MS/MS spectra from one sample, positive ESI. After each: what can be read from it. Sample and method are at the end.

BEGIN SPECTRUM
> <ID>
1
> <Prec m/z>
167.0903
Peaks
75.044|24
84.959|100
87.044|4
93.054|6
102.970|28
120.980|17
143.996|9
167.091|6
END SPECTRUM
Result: Ion formula probably C6H15O5+. This spectrum alone may not be enough to confirm it. Much of the strong signal is not assigned to this ion. Retention 49 s.

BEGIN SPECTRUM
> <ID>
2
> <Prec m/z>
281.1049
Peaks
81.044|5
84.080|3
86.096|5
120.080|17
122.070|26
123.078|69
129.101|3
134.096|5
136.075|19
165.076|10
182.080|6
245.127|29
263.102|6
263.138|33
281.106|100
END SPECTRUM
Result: Likely formula C12H16N4O2S ([M+H]+, ion C12H17N4O2S+). Retention 65 s.
Possible structures (probability): 37% Cc1ncc(Cn2c(C)c(CCO)sc2=O)c(N)n1 as [M+H]+ | 9% Cc1ncc(C[n+]2csc(C(O)CO)c2C)c(N)n1 as [M]+ | 54% other
Peak formulas, by exact mass: 81.044: C4H5N2+ | 84.080: C5H10N+ | 86.096: C5H12N+ | 120.080: C8H10N+ | 122.070: C6H8N3+ | 123.078: C6H9N3+• | 129.101: C6H13N2O+ | 134.096: C9H12N+ | 136.075: C8H10NO+ | 165.076: C7H9N4O+ | 281.106: C12H17N4O2S+ (precursor)

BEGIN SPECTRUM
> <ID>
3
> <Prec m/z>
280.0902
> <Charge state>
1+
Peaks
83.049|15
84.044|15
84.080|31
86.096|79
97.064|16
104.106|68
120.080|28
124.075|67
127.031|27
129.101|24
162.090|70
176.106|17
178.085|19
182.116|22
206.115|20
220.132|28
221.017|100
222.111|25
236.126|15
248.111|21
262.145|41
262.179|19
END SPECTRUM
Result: Tentatively Glycero-3-phosphocholine, C[N+](C)(C)CCOP(=O)([O-])OCC(O)CO (C8H20NO6P, [M+Na]+). Likely class: Glycerophospholipids. Retention 39 s.
Possible structures for C8H20NO6P [M+Na]+ (probability): 61% Glycero-3-phosphocholine, C[N+](C)(C)CCOP(=O)([O-])OCC(O)CO | 16% beta-glycerylphosphocholine, C[N+](C)(C)CCOP(=O)([O-])OC(CO)CO | 23% other
Peak formulas, by exact mass: 83.049: C5H7O+ | 84.044: C4H6NO+ | 84.080: C5H10N+ | 86.096: C5H12N+ | 97.064: C6H9O+ | 104.106: C5H14NO+ | 120.080: C8H10N+ | 124.075: C7H10NO+ | 221.017: C5H11NaO6P+ (C3H9N lost)

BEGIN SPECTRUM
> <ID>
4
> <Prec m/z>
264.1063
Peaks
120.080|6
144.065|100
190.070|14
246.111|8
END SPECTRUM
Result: Likely formula C10H17NO7 ([M+H]+, ion C10H18NO7+). Retention 67 s.
Possible structures for C10H17NO7 [M+H]+ (probability): 10% CC(O)C(NC(CCCC(=O)O)C(=O)O)C(=O)O | 8% 2-acetamido-5-(2,3-dihydroxypropoxy)-5-oxopentanoic acid, CC(=O)NC(CCC(=O)OCC(O)CO)C(=O)O | 82% other
Peak formulas, by exact mass: 120.080: C8H10N+ | 144.065: C6H10NO3+ | 190.070: C7H12NO5+ (C3H6O2 lost)

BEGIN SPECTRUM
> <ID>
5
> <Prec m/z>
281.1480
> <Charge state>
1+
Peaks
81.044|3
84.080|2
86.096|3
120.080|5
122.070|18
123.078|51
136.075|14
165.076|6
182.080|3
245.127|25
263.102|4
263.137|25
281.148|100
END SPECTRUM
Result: Ion formula C14H21N2O4+; adduct and structure open. Retention 67 s.

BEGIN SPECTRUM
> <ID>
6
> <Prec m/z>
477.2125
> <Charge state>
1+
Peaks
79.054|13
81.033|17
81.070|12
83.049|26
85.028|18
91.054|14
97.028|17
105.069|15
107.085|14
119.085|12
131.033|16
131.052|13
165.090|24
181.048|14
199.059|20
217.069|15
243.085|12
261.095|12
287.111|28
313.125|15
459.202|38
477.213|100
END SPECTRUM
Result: Neutral losses: H2O to 459.202. Fragments with one fitting formula: 165.090 C10H13O2+, 131.033 C5H7O4+, 119.085 C9H11+, 107.085 C8H11+, 105.069 C8H9+, 97.028 C5H5O2+, 91.054 C7H7+, 85.028 C4H5O2+, 83.049 C5H7O+, 81.070 C6H9+, 81.033 C5H5O+, 79.054 C6H7+. Possible markers: 91.054 (benzyl or tropylium). Ranked ion formulas (unconfirmed): C22H37O9S+ (100% of fragment height). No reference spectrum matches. Retention 52 s.

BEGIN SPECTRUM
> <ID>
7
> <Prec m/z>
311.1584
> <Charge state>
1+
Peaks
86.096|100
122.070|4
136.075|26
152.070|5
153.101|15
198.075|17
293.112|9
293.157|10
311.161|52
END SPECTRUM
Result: Ranked ion formulas (unconfirmed): C15H23N2O5+ (78% of fragment height). If right, neutral C15H22N2O5, [M+H]+. If C15H23N2O5+: fragment formulas: 198.075 C9H12NO4+, 153.101 C8H13N2O+, 152.070 C8H10NO2+, 136.075 C8H10NO+, 86.096 C5H12N+. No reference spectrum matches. Retention 67 s.

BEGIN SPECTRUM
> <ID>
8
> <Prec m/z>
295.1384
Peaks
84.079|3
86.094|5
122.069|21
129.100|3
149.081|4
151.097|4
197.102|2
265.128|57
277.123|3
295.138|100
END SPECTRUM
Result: Neutral losses: CH2O to 265.128. Fragments with one fitting formula: 151.097 C7H11N4+, 149.081 C7H9N4+. Formula: undetermined. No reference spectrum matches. Retention 56 s.

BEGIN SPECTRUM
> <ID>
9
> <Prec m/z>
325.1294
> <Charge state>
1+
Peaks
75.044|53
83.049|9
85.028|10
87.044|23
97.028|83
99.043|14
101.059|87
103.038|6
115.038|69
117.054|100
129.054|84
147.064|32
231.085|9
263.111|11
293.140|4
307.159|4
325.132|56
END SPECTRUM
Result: Ranked ion formulas (unconfirmed): C13H25O7S+ (90% of fragment height); C15H22N2O4P+ (83% of fragment height). If right, neutral C13H24O7S, [M+H]+. If C13H25O7S+: fragment formulas: 263.111 C11H19O7+, 231.085 C10H15O6+, 147.064 C6H11O4+, 129.054 C6H9O3+, 117.054 C5H9O3+, 115.038 C5H7O3+, 103.038 C4H7O3+, 101.059 C5H9O2+, 99.043 C5H7O2+, 97.028 C5H5O2+, 87.044 C4H7O2+, 85.028 C4H5O2+, 83.049 C5H7O+, 75.044 C3H7O2+. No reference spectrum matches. Retention 47 s.

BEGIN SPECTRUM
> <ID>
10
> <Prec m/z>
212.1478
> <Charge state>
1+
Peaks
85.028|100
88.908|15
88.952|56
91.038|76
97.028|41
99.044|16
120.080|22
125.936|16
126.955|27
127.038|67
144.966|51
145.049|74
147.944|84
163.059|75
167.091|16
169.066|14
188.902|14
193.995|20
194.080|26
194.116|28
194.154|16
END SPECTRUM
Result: Neutral losses: C2H7N to 167.091. Fragments with one fitting formula: 167.091 C6H15O5+. Formula: undetermined. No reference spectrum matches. Retention 47 s.

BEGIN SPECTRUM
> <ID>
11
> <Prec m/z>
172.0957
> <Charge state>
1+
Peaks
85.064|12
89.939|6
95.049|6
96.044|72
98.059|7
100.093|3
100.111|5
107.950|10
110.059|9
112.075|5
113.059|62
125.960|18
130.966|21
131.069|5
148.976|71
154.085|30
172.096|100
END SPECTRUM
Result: Ion formula probably C8H14NO3+. Retention 66 s.
Peak formulas, by exact mass: 85.064: C5H9O+ (C3H5NO2 lost) | 95.049: C6H7O+ (C2H7NO2 lost) | 96.044: C5H6NO+ (C3H8O2 lost) | 98.059: C5H8NO+ (C3H6O2 lost) | 100.111: C6H14N+ (C2O3 lost) | 110.059: C6H8NO+ (C2H6O2 lost) | 112.075: C6H10NO+ (C2H4O2 lost) | 113.059: C6H9O2+ (C2H5NO lost) | 131.069: C6H11O3+ (C2H3N lost) | 154.085: C8H12NO2+ (H2O lost) | 172.096: C8H14NO3+ (precursor)

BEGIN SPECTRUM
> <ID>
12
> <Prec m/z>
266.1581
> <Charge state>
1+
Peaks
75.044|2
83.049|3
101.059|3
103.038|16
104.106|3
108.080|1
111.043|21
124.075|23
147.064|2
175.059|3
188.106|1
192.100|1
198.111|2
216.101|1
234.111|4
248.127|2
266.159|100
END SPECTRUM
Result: Likely formula C11H24NO6 ([M]+, ion C11H24NO6+). Retention 41 s.
Peak formulas, by exact mass: 75.044: C3H7O2+ | 83.049: C5H7O+ | 101.059: C5H9O2+ | 103.038: C4H7O3+ | 104.106: C5H14NO+ | 108.080: C7H10N+ | 111.043: C6H7O2+ | 124.075: C7H10NO+ | 147.064: C6H11O4+ | 198.111: C10H16NO3+ (CH8O3 lost) | 266.159: C11H24NO6+ (precursor)

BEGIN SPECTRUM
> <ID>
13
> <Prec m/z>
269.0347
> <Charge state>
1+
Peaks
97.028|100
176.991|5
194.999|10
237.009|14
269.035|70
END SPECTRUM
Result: Neutral losses: CH4O to 237.009. Ranked ion formulas (unconfirmed): C16H10ClO2+ (54% of fragment height); C15H10O3P+ (57% of fragment height). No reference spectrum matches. Retention 40 s.

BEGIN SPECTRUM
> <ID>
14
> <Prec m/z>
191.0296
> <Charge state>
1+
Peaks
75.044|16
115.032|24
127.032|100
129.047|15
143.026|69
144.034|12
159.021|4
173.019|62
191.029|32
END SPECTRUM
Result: Likely formula C6H10N2OS2 ([M+H]+, ion C6H11N2OS2+). Retention 57 s.
Peak formulas, by exact mass: 115.032: C4H7N2S+ (C2H4OS lost) | 127.032: C5H7N2S+ (CH4OS lost) | 129.047: C5H9N2S+ (CH2OS lost) | 143.026: C5H7N2OS+ (CH4S lost) | 173.019: C6H9N2S2+ (H2O lost) | 191.029: C6H11N2OS2+ (precursor)

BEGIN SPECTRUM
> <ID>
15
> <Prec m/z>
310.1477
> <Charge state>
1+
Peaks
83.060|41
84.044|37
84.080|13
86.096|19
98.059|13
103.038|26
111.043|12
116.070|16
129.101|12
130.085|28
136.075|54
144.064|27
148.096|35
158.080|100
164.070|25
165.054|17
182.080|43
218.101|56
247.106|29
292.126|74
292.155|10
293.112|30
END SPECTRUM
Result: Likely formula C12H23NO8 ([M+H]+, ion C12H24NO8+). A better scan would help confirm this. Retention 56 s.
Peak formulas, by exact mass: 84.044: C4H6NO+ | 84.080: C5H10N+ | 86.096: C5H12N+ | 98.059: C5H8NO+ | 103.038: C4H7O3+ | 111.043: C6H7O2+ | 116.070: C5H10NO2+ | 130.085: C6H12NO2+ | 136.075: C8H10NO+ | 144.064: C6H10NO3+ | 148.096: C6H14NO3+ | 158.080: C7H12NO3+ | 164.070: C9H10NO2+ | 165.054: C9H9O3+ | 182.080: C9H12NO3+ | 218.101: C9H16NO5+ (C3H8O3 lost)

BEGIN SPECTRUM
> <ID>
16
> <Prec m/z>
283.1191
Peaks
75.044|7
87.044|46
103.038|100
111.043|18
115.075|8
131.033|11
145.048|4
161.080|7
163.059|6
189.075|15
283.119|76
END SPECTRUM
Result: Ranked ion formulas (unconfirmed): C11H23O6S+ (93% of fragment height). If right, neutral C11H22O6S, [M+H]+. If C11H23O6S+: peaks explained: 189.075 C8H13O5+, 163.059 C6H11O5+, 161.080 C7H13O4+, 145.048 C6H9O4+, 131.033 C5H7O4+, 115.075 C6H11O2+, 111.043 C6H7O2+, 103.038 C4H7O3+, 87.044 C4H7O2+, 75.044 C3H7O2+. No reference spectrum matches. Retention 46 s.

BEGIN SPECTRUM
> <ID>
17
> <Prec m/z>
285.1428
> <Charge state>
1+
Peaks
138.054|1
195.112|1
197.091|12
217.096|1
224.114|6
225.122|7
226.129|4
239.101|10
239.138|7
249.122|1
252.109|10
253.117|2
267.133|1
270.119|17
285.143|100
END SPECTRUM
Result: [M+H]+ of C13H20N2O5, probably Palythene, CC=CNC1=C(OC)C(=NCC(=O)O)CC(O)(CO)C1. Likely class: Carboxylic acids and derivatives. Retention 42 s.
Possible structures for C13H20N2O5 [M+H]+ (probability): 76% Palythene, CC=CNC1=C(OC)C(=NCC(=O)O)CC(O)(CO)C1 | 24% other
Peak formulas, by exact mass: 138.054: C7H8NO2+ | 195.112: C10H15N2O2+ (C3H6O3 lost) | 197.091: C9H13N2O3+ (C4H8O2 lost) | 217.096: C12H13N2O2+ (CH8O3 lost) | 224.114: C11H16N2O3+• | 225.122: C11H17N2O3+ (C2H4O2 lost) | 226.129: C11H18N2O3+• | 239.101: C11H15N2O4+ (C2H6O lost) | 239.138: C12H19N2O3+ (CH2O2 lost) | 249.122: C13H17N2O3+ (2 H2O lost) | 252.109: C12H16N2O4+• | 253.117: C12H17N2O4+ (CH4O lost) | 267.133: C13H19N2O4+ (H2O lost) | 270.119: C12H18N2O5+• | 285.143: C13H21N2O5+ (precursor)

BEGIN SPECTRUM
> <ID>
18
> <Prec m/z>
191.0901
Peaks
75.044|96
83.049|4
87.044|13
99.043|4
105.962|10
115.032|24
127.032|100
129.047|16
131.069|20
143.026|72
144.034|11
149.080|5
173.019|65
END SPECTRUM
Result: Ion formula probably C8H15O5+. Much of the strong signal is not assigned to this ion. Retention 70 s.

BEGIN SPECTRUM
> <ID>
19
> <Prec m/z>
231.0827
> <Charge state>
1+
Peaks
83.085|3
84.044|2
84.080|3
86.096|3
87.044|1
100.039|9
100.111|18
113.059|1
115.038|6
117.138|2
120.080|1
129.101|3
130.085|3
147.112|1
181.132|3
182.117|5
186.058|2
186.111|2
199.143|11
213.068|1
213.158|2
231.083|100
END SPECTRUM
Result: Fragments with one fitting formula: 100.039 C4H6NO2+, 87.044 C4H7O2+. Formula: undetermined. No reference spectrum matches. Retention 59 s.

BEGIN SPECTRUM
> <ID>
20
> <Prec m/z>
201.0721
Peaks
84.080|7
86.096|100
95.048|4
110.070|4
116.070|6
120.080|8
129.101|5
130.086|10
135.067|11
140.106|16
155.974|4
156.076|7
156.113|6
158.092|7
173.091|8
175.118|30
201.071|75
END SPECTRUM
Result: Fragments with one fitting formula: 156.076 C6H10N3O2+. Formula: undetermined. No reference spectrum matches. Retention 57 s.

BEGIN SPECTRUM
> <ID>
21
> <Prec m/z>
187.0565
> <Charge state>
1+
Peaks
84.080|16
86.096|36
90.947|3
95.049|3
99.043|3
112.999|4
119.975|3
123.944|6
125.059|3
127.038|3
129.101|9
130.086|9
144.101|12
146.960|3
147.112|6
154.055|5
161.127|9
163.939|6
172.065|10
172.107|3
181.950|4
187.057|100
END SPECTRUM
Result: Formula: undetermined. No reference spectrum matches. Retention 57 s.

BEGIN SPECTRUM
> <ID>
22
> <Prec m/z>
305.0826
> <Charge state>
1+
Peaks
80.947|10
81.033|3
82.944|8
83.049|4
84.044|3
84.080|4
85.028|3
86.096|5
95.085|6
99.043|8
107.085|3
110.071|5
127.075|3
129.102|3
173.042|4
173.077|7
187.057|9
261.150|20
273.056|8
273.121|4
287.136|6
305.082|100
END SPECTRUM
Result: Neutral losses: CH4O to 273.056, C5H8O4 to 173.042. Fragments with one fitting formula: 127.075 C7H11O2+, 110.071 C5H8N3+, 107.085 C8H11+, 99.043 C5H7O2+, 95.085 C7H11+, 86.096 C5H12N+, 85.028 C4H5O2+, 84.080 C5H10N+, 84.044 C4H6NO+, 83.049 C5H7O+, 81.033 C5H5O+. Possible markers: 110.071 (histidine immonium), 86.096 (leucine or isoleucine immonium), 84.080 (lysine or pipecolate immonium). Formula: undetermined. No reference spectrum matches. Retention 41 s.

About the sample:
Source given for the study: environmental samples
Mass spectrometer: Q Exactive
Preparation in this study: PPL solid-phase extraction of seawater and aerosol samples, methanol elution, LC-MS on Q Exactive.
Time: bloom 3
Material: seawater dissolved organic matter
Extract: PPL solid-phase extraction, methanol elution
Dataset: IIN - MART2018 Sea Spray Aerosol
